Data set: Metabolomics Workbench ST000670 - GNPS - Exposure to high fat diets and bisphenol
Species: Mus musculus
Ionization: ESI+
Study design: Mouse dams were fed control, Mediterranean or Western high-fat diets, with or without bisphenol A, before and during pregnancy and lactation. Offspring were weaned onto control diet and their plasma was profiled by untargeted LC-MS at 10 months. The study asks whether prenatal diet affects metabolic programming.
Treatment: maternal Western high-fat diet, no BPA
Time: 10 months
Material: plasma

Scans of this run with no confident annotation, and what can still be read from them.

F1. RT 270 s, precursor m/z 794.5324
184.0728,1; 457.3280,5; 483.3422,2; 519.3183,2; 519.4114,2; 611.4665,25; 735.4577,27 C39H69NaO9P+ loss of C3H9N; 794.5309,100 C42H78NNaO9P+ precursor
Result: Likely the lipid PC 34:3;O (C42H78NO9P, [M+Na]+). Estimated probability 0.80.

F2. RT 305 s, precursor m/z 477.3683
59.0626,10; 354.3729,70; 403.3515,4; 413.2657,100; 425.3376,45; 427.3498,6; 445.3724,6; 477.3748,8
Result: Ion formula C28H49N2O4+; adduct and structure open. This ion alone may not settle the call.

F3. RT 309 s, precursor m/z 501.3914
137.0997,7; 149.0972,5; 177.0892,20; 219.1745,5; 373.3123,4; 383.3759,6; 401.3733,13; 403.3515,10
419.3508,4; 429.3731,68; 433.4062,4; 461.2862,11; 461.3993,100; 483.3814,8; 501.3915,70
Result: Small ions: 149.0972 C10H13O+. Ranked ion formulas (unconfirmed): C30H54NaO4+ (score 0.09, explains 76%).
